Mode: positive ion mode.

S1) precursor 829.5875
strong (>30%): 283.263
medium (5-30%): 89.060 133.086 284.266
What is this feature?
Tentatively CCCCCCCCCCCCCCCC(=O)OCCOCCOCCOCCOCCOCCOCCOCCOCCOCCOCCOCCOCCO or a related isomer (C42H84O15, [M+H]+). RT 472 s.
Candidates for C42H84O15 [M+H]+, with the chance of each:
- 0.66 CCCCCCCCCCCCCCCC(=O)OCCOCCOCCOCCOCCOCCOCCOCCOCCOCCOCCOCCOCCO
- 0.34 something else
Peak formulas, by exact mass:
- 89.060: C4H9O2+
- 283.263: C18H35O2+

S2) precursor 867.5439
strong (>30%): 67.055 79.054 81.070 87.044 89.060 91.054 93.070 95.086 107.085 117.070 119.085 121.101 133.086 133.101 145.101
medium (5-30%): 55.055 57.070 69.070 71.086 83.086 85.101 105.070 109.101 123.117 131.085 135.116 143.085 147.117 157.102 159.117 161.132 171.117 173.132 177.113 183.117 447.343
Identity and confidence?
Tentatively CCCCCCCCCCCCCCCC(=O)OCCOCCOCCOCCOCCOCCOCCOCCOCCOCCOCCOCCOCCO or a related isomer (C42H84O15, [M+K]+). This ion alone may not settle the call. RT 472 s.
Peak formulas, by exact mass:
- 55.055: C4H7+
- 57.070: C4H9+
- 67.055: C5H7+
- 69.070: C5H9+
- 71.086: C5H11+
- 79.054: C6H7+
- 81.070: C6H9+
- 83.086: C6H11+
- 85.101: C6H13+
- 87.044: C4H7O2+
- 89.060: C4H9O2+
- 91.054: C7H7+
- 93.070: C7H9+
- 95.086: C7H11+
- 105.070: C8H9+
- 107.085: C8H11+
- 109.101: C8H13+
- 117.070: C9H9+
- 119.085: C9H11+
- 121.101: C9H13+
- 123.117: C9H15+
- 131.085: C10H11+
- 135.116: C10H15+
- 143.085: C11H11+
- 145.101: C11H13+
- 147.117: C11H15+
- 157.102: C12H13+
- 159.117: C12H15+
- 161.132: C12H17+
- 171.117: C13H15+
- 173.132: C13H17+
- 177.113: C8H17O4+
- 183.117: C14H15+

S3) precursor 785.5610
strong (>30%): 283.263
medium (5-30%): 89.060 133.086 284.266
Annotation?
Likely CCCCCCCCCCCCCCCC(=O)OCCOCCOCCOCCOCCOCCOCCOCCOCCOCCOCCOCCO or a close isomer (C40H80O14, [M+H]+). RT 473 s.
Candidates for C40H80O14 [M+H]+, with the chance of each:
- 0.72 CCCCCCCCCCCCCCCC(=O)OCCOCCOCCOCCOCCOCCOCCOCCOCCOCCOCCOCCO
- 0.28 something else
Peak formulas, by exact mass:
- 89.060: C4H9O2+
- 283.263: C18H35O2+

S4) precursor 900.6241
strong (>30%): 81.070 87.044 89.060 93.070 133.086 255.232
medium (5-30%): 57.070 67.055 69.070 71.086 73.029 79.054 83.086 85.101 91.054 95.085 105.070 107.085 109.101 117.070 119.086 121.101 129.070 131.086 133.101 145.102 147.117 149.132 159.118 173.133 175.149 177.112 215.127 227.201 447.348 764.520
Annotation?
Tentative composition C45H90NO16+. A better scan would help confirm this. RT 473 s.
Candidates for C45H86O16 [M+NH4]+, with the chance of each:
- 0.11 CCCCCCCCCCCCCC(=O)OCCOCCOCCOCCOCCOCCOCCOCCOCCOCCOCCOC(=O)CCCCCCCC(=O)O (in silico)
- 0.89 something else
Peak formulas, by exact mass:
- 57.070: C4H9+
- 67.055: C5H7+
- 69.070: C5H9+
- 71.086: C5H11+
- 73.029: C3H5O2+
- 79.054: C6H7+
- 81.070: C6H9+
- 83.086: C6H11+
- 85.101: C6H13+
- 87.044: C4H7O2+
- 89.060: C4H9O2+
- 91.054: C7H7+
- 93.070: C7H9+
- 95.085: C7H11+
- 105.070: C8H9+
- 107.085: C8H11+
- 109.101: C8H13+
- 117.070: C9H9+
- 119.086: C9H11+
- 121.101: C9H13+
- 129.070: C10H9+
- 131.086: C10H11+
- 145.102: C11H13+
- 147.117: C11H15+
- 149.132: C11H17+
- 159.118: C12H15+
- 173.133: C13H17+
- 175.149: C13H19+
- 177.112: C8H17O4+
- 215.127: C11H19O4+
- 227.201: C14H27O2+
- 255.232: C16H31O2+
- 447.348: C28H47O4+

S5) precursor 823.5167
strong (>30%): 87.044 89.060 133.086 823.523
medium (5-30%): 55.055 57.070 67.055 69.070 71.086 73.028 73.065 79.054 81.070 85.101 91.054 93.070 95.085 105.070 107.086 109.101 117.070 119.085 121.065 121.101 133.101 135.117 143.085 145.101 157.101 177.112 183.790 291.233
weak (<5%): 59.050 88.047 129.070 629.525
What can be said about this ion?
Tentatively CCCCCCCCCCCCCCCC(=O)OCCOCCOCCOCCOCCOCCOCCOCCOCCOCCOCCOCCO or a related isomer (C40H80O14, [M+K]+). This ion alone may not settle the call. RT 474 s.
Peak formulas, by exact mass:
- 55.055: C4H7+
- 57.070: C4H9+
- 59.050: C3H7O+
- 67.055: C5H7+
- 69.070: C5H9+
- 71.086: C5H11+
- 73.028: C3H5O2+
- 73.065: C4H9O+
- 79.054: C6H7+
- 81.070: C6H9+
- 85.101: C6H13+
- 87.044: C4H7O2+
- 89.060: C4H9O2+
- 91.054: C7H7+
- 93.070: C7H9+
- 95.085: C7H11+
- 105.070: C8H9+
- 107.086: C8H11+
- 109.101: C8H13+
- 117.070: C9H9+
- 119.085: C9H11+
- 121.065: C8H9O+
- 121.101: C9H13+
- 129.070: C10H9+
- 135.117: C10H15+
- 143.085: C11H11+
- 145.101: C11H13+
- 157.101: C12H13+
- 177.112: C8H17O4+
- 291.233: C19H31O2+
- 823.523: precursor

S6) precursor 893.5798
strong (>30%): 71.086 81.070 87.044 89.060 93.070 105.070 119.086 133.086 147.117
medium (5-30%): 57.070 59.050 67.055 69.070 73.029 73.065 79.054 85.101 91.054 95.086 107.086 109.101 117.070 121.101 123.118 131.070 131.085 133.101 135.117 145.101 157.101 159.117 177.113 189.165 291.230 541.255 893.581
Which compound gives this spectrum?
Tentative composition C44H86NaO16+. This ion alone may not settle the call. RT 474 s.
Peak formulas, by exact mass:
- 57.070: C4H9+
- 59.050: C3H7O+
- 67.055: C5H7+
- 69.070: C5H9+
- 71.086: C5H11+
- 73.029: C3H5O2+
- 73.065: C4H9O+
- 79.054: C6H7+
- 81.070: C6H9+
- 85.101: C6H13+
- 87.044: C4H7O2+
- 89.060: C4H9O2+
- 91.054: C7H7+
- 93.070: C7H9+
- 95.086: C7H11+
- 105.070: C8H9+
- 107.086: C8H11+
- 109.101: C8H13+
- 117.070: C9H9+
- 119.086: C9H11+
- 121.101: C9H13+
- 123.118: C9H15+
- 131.070: C6H11O3+
- 131.085: C10H11+
- 135.117: C10H15+
- 145.101: C11H13+
- 147.117: C11H15+
- 157.101: C12H13+
- 159.117: C12H15+
- 177.113: C8H17O4+
- 189.165: C14H21+
- 893.581: precursor

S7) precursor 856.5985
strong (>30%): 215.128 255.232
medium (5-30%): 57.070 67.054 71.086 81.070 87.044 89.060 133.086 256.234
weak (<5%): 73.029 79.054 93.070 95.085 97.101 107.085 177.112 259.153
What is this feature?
Ion C43H86NO15+, likely [M+NH4]+ of C43H82O15; structure open. RT 474 s.
Candidates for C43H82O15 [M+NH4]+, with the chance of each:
- 0.13 CCCCCCCCCCCCCC(=O)OCCOCCOCCOCCOCCOCCOCCOCCOCCOCCOC(=O)CCCCCCCC(=O)O (in silico)
- 0.87 something else
Peak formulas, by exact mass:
- 57.070: C4H9+
- 67.054: C5H7+
- 71.086: C5H11+
- 73.029: C3H5O2+
- 79.054: C6H7+
- 81.070: C6H9+
- 87.044: C4H7O2+
- 89.060: C4H9O2+
- 93.070: C7H9+
- 95.085: C7H11+
- 97.101: C7H13+
- 107.085: C8H11+
- 177.112: C8H17O4+
- 215.128: C11H19O4+
- 255.232: C16H31O2+
- 259.153: C13H23O5+

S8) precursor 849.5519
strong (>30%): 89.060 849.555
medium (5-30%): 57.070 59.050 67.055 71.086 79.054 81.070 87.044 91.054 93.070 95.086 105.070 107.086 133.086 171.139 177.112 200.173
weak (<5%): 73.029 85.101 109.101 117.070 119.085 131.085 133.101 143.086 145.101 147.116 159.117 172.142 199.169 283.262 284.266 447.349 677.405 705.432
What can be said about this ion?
Tentatively CCCCCCCCCC(=O)OCCOCCOCCOCCOCCOCCOCCOCCOCCOCCOCCOCCOC(=O)CCCCCCC or a related isomer (C42H82O15, [M+Na]+). This ion alone may not settle the call. RT 475 s.
Peak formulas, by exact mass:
- 57.070: C4H9+
- 59.050: C3H7O+
- 67.055: C5H7+
- 71.086: C5H11+
- 73.029: C3H5O2+
- 79.054: C6H7+
- 81.070: C6H9+
- 85.101: C6H13+
- 87.044: C4H7O2+
- 89.060: C4H9O2+
- 91.054: C7H7+
- 93.070: C7H9+
- 95.086: C7H11+
- 105.070: C8H9+
- 107.086: C8H11+
- 109.101: C8H13+
- 117.070: C9H9+
- 119.085: C9H11+
- 131.085: C10H11+
- 143.086: C11H11+
- 145.101: C11H13+
- 147.116: C11H15+
- 159.117: C12H15+
- 177.112: C8H17O4+
- 199.169: C12H23O2+
- 283.262: C18H35O2+
- 677.405: C32H62NaO13+
- 849.555: precursor

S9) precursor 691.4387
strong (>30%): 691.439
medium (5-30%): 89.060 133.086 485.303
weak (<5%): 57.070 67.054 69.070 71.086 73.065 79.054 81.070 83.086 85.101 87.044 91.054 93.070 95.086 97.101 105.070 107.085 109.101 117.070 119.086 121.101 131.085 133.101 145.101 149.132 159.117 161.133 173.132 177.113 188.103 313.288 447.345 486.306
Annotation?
Small ions: 173.132 C13H17+, 161.133 C12H17+, 159.117 C12H15+, 149.132 C11H17+, 145.101 C11H13+, 131.085 C10H11+, 121.101 C9H13+, 119.086 C9H11+, 117.070 C9H9+, 109.101 C8H13+, 107.085 C8H11+, 105.070 C8H9+, 97.101 C7H13+, 95.086 C7H11+, 93.070 C7H9+, 91.054 C7H7+, 89.060 C4H9O2+, 87.044 C4H7O2+, 85.101 C6H13+, 83.086 C6H11+, 81.070 C6H9+, 79.054 C6H7+, 73.065 C4H9O+, 71.086 C5H11+, 69.070 C5H9+, 67.054 C5H7+, 57.070 C4H9+. Commonly read as 89.060 (polyethylene glycol unit), though other structures fit. Formula: undetermined. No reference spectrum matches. RT 477 s.

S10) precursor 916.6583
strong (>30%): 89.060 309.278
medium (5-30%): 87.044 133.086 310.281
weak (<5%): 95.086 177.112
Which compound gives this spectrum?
Likely CCCCCCCCC=CCCCCCCCC(=O)OCCOCCOCCOCCOCCOCCOCCOCCOCCOCCOCCOCCOCCOCCO or a close isomer (C46H90O16, [M+NH4]+). RT 477 s.
Candidates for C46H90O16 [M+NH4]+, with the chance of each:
- 0.74 CCCCCCCCC=CCCCCCCCC(=O)OCCOCCOCCOCCOCCOCCOCCOCCOCCOCCOCCOCCOCCOCCO
- 0.26 something else
Peak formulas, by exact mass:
- 87.044: C4H7O2+
- 89.060: C4H9O2+
- 95.086: C7H11+
- 177.112: C8H17O4+
- 309.278: C20H37O2+

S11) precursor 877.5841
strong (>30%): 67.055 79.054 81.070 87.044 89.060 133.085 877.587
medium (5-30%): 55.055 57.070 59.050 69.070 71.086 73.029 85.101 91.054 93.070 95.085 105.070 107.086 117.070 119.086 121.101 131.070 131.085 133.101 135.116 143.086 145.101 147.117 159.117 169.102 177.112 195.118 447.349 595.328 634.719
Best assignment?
Tentative composition C44H86NaO15+. This ion alone may not settle the call. RT 479 s.
Peak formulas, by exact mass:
- 55.055: C4H7+
- 57.070: C4H9+
- 59.050: C3H7O+
- 67.055: C5H7+
- 69.070: C5H9+
- 71.086: C5H11+
- 73.029: C3H5O2+
- 79.054: C6H7+
- 81.070: C6H9+
- 85.101: C6H13+
- 87.044: C4H7O2+
- 89.060: C4H9O2+
- 91.054: C7H7+
- 93.070: C7H9+
- 95.085: C7H11+
- 105.070: C8H9+
- 107.086: C8H11+
- 117.070: C9H9+
- 119.086: C9H11+
- 121.101: C9H13+
- 131.070: C6H11O3+
- 131.085: C10H11+
- 135.116: C10H15+
- 143.086: C11H11+
- 145.101: C11H13+
- 147.117: C11H15+
- 159.117: C12H15+
- 177.112: C8H17O4+
- 195.118: C15H15+
- 595.328: C26H52NaO13+
- 877.587: precursor

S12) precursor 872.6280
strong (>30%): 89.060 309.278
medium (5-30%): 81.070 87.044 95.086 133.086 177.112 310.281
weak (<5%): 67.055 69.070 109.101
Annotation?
Ion C44H90NO15+, likely [M+NH4]+ of C44H86O15; structure open. RT 480 s.
Candidates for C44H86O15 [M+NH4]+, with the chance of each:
- 0.19 CCCCCCCCC=CCCCCCCCC(=O)OCCOCCOCCOCCOCCOCCOCCOCCOCCOCCOCCOCCOCCO (in silico)
- 0.81 something else
Peak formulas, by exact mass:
- 67.055: C5H7+
- 69.070: C5H9+
- 81.070: C6H9+
- 87.044: C4H7O2+
- 89.060: C4H9O2+
- 95.086: C7H11+
- 109.101: C8H13+
- 177.112: C8H17O4+
- 309.278: C20H37O2+

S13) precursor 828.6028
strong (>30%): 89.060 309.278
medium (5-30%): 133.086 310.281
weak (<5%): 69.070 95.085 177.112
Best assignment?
Tentatively CCCCCCCCC=CCCCCCCCC(=O)OCCOCCOCCOCCOCCOCCOCCOCCOCCOCCOCCOCCO or a related isomer (C42H82O14, [M+NH4]+). RT 480 s.
Candidates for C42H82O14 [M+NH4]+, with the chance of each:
- 0.69 CCCCCCCCC=CCCCCCCCC(=O)OCCOCCOCCOCCOCCOCCOCCOCCOCCOCCOCCOCCO
- 0.31 something else
Peak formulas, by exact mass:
- 69.070: C5H9+
- 89.060: C4H9O2+
- 95.085: C7H11+
- 177.112: C8H17O4+
- 309.278: C20H37O2+

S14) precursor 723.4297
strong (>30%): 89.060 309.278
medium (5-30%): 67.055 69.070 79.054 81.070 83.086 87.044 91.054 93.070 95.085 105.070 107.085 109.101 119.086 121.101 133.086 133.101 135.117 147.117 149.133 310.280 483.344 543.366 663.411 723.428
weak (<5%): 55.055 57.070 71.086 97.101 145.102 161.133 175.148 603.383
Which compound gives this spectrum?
Tentative composition C39H63O12+. A better scan would help confirm this. RT 481 s.
Peak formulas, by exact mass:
- 55.055: C4H7+
- 57.070: C4H9+
- 67.055: C5H7+
- 69.070: C5H9+
- 71.086: C5H11+
- 79.054: C6H7+
- 81.070: C6H9+
- 83.086: C6H11+
- 87.044: C4H7O2+
- 89.060: C4H9O2+
- 91.054: C7H7+
- 93.070: C7H9+
- 95.085: C7H11+
- 97.101: C7H13+
- 105.070: C8H9+
- 107.085: C8H11+
- 109.101: C8H13+
- 119.086: C9H11+
- 121.101: C9H13+
- 135.117: C10H15+
- 145.102: C11H13+
- 147.117: C11H15+
- 149.133: C11H17+
- 161.133: C12H17+
- 175.148: C13H19+
- 309.278: C20H37O2+
- 543.366: C33H51O6+
- 663.411: C37H59O10+ (C2H4O2 lost)
- 723.428: precursor

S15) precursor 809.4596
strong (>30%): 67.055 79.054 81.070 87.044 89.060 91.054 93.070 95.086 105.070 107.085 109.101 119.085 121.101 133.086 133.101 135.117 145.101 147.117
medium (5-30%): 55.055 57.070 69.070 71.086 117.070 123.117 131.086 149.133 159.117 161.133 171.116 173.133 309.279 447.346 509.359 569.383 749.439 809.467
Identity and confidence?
Neutral losses: C2H4O2 to 749.439. Small ions: 173.133 C13H17+, 171.116 C13H15+, 161.133 C12H17+, 159.117 C12H15+, 149.133 C11H17+, 147.117 C11H15+, 145.101 C11H13+, 135.117 C10H15+, 131.086 C10H11+, 123.117 C9H15+, 121.101 C9H13+, 119.085 C9H11+, 117.070 C9H9+, 109.101 C8H13+, 107.085 C8H11+, 105.070 C8H9+, 95.086 C7H11+, 93.070 C7H9+, 91.054 C7H7+, 89.060 C4H9O2+, 87.044 C4H7O2+, 81.070 C6H9+, 79.054 C6H7+, 71.086 C5H11+, 69.070 C5H9+, 67.055 C5H7+, 57.070 C4H9+, 55.055 C4H7+. Commonly read as 91.054 (benzyl or tropylium), 89.060 (polyethylene glycol unit), though other structures fit. Formula: undetermined. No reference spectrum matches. RT 481 s.

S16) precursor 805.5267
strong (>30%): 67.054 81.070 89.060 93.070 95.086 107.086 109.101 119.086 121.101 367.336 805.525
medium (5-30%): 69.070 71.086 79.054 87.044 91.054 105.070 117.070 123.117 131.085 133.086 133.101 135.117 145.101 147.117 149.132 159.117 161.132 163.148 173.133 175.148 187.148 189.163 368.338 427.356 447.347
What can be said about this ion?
Tentatively CCCCCCCCCCCC(=O)OCCOCCOCCOCCOCCOCCOCCOCCOCCOCCOCCOC(=O)CCCCC or a related isomer (C40H78O14, [M+Na]+). This ion alone may not settle the call. RT 481 s.
Peak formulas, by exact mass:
- 67.054: C5H7+
- 69.070: C5H9+
- 71.086: C5H11+
- 79.054: C6H7+
- 81.070: C6H9+
- 87.044: C4H7O2+
- 89.060: C4H9O2+
- 91.054: C7H7+
- 93.070: C7H9+
- 95.086: C7H11+
- 105.070: C8H9+
- 107.086: C8H11+
- 109.101: C8H13+
- 117.070: C9H9+
- 119.086: C9H11+
- 121.101: C9H13+
- 123.117: C9H15+
- 131.085: C10H11+
- 135.117: C10H15+
- 145.101: C11H13+
- 147.117: C11H15+
- 149.132: C11H17+
- 159.117: C12H15+
- 161.132: C12H17+
- 163.148: C12H19+
- 173.133: C13H17+
- 175.148: C13H19+
- 187.148: C14H19+
- 189.163: C14H21+
- 367.336: C27H43+
- 447.347: C26H48NaO4+
- 805.525: precursor

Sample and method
Organism or sample type: Homo sapiens
Instrument: Q Exactive
Study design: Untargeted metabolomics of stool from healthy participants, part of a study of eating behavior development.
Extract: ethanol-water (9:1)
Method: C18 RP-UHPLC, Q Exactive, positive mode
Material: stool
Clinical group: healthy
Project: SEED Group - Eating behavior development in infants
Keywords: Metabolomics
Accession: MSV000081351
